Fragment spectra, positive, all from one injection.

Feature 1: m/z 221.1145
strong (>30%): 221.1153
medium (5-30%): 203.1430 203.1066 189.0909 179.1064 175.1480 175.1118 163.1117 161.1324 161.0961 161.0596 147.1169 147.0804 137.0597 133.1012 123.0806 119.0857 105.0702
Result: Likely formula C11H18O3 ([M+Na]+, ion C11H18NaO3+). This ion alone may not settle the call. Confidence 0.80. RT 8.3 min.
Peak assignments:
m/z 221.1153 C11H18NaO3+ (precursor)
m/z 179.1064 C11H15O2+ (H3NaO lost)
m/z 163.1117 C11H15O+ (H3NaO2 lost)
m/z 161.0961 C11H13O+ (H5NaO2 lost)
m/z 147.1169 C11H15+ (H3NaO3 lost)
m/z 147.0804 C10H11O+ (CH7NaO2 lost)
m/z 137.0597 C8H9O2+ (C3H9NaO lost)
m/z 133.1012 C10H13+ (CH5NaO3 lost)
m/z 123.0806 C8H11O+ (C3H7NaO2 lost)
m/z 119.0857 C9H11+
m/z 105.0702 C8H9+

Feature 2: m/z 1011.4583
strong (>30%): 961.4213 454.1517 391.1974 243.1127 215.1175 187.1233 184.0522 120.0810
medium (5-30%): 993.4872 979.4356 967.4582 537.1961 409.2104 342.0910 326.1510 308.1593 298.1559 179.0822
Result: Precursor loses CH4O to 979.4356. Fragments with one fitting formula: 120.0810 C8H10N+. Possible markers: 120.0810 (phenylalanine immonium). RT 8.3 min.

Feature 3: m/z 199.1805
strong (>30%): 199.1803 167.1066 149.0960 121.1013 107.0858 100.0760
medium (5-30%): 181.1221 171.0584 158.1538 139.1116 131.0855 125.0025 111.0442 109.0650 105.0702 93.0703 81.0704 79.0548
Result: Likely formula C11H22N2O ([M+H]+, ion C11H23N2O+). Confidence 0.87. RT 8.3 min.
Peak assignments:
m/z 199.1803 C11H23N2O+ (precursor)
m/z 158.1538 C9H20NO+ (C2H3N lost)
m/z 139.1116 C9H15O+ (C2H8N2 lost)
m/z 121.1013 C9H13+ (C2H10N2O lost)
m/z 109.0650 C7H9O+ (C4H14N2 lost)
m/z 107.0858 C8H11+ (C3H12N2O lost)
m/z 105.0702 C8H9+ (C3H14N2O lost)
m/z 100.0760 C5H10NO+ (C6H13N lost)
m/z 93.0703 C7H9+
m/z 81.0704 C6H9+
m/z 79.0548 C6H7+

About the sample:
Source given for the study: Microbiota
Mass spectrometer: Q Exactive
Method: Q Exactive
Material: coral reef dissolved organic matter
Dataset: 190325 TX CU18 MCSMAC MeOH H20 FA
